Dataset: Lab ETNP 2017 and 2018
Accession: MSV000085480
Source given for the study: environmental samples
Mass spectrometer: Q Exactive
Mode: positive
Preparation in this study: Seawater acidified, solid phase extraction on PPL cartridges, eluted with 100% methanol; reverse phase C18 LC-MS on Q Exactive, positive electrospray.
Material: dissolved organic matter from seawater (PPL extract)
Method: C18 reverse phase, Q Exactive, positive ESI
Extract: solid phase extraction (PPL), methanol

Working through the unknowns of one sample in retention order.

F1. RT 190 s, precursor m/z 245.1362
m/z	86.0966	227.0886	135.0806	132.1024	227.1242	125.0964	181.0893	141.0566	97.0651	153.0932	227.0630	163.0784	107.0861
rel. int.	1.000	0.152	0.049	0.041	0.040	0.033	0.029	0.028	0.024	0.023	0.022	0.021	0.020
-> Low-mass fragments fit 86.0966 C5H12N+. Possible markers: 86.0966 (leucine or isoleucine immonium). No confident formula. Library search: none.

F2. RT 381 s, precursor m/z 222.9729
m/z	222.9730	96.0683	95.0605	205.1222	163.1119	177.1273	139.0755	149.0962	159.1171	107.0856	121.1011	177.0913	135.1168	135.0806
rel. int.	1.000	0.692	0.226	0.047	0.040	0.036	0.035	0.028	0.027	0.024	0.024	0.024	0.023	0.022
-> No confident formula. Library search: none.

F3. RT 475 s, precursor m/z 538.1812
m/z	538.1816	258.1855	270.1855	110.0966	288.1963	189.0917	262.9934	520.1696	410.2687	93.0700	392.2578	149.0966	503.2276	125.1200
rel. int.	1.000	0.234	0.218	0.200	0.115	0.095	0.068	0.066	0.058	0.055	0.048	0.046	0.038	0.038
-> Mass differences fit H2O to 520.1696. Low-mass fragments fit 149.0966 C10H13O+, 110.0966 C7H12N+, 93.0700 C7H9+. No confident formula. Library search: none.

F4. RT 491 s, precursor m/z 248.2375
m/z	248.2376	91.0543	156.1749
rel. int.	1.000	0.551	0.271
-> Tentatively Benzyl-dimethyl-octylammonium, CCCCCCCC[N+](C)(C)Cc1ccccc1 (C17H30N, [M]+).
Candidates for C17H30N [M]+, with the chance of each: 0.64 Benzyl-dimethyl-octylammonium, CCCCCCCC[N+](C)(C)Cc1ccccc1 | 0.36 something else
Peak formulas, by exact mass: 91.0543 C7H7+ loss of C10H23N | 156.1749 C10H22N+ loss of C7H8 | 248.2376 precursor

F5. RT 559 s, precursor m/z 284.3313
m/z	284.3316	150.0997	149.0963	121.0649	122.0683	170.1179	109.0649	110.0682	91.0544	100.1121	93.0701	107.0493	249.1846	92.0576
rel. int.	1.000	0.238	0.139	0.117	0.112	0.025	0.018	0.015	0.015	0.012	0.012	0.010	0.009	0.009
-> Low-mass fragments fit 100.1121 C6H14N+. No confident formula. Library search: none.

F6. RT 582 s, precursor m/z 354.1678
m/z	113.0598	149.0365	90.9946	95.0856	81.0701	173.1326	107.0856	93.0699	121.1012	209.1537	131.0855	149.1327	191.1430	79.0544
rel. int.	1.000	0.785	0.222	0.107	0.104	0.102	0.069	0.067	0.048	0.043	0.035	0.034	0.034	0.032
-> Formula candidates: C14H29NO7P+ (score 0.68, explains 95%). Assuming C14H29NO7P+: peaks explained: 209.1537 C13H21O2+, 173.1326 C13H17+, 149.0365 C5H10O3P+, 121.1012 C9H13+, 113.0598 C6H9O2+, 107.0856 C8H11+, 95.0856 C7H11+, 93.0699 C7H9+, 81.0701 C6H9+. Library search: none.

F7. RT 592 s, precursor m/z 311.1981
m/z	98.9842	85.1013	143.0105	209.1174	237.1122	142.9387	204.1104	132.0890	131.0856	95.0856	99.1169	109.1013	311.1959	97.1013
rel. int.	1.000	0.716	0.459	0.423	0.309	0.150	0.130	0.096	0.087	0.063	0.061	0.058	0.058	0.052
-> Low-mass fragments fit 131.0856 C10H11+, 109.1013 C8H13+, 99.1169 C7H15+, 97.1013 C7H13+, 95.0856 C7H11+, 85.1013 C6H13+. No confident formula. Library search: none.

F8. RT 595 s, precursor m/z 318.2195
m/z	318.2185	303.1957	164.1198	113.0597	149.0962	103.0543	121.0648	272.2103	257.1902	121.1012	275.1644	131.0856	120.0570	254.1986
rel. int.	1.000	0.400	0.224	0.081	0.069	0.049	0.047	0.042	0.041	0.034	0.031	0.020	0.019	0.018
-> Best ion formula, uncertain: C18H28N3O2+.
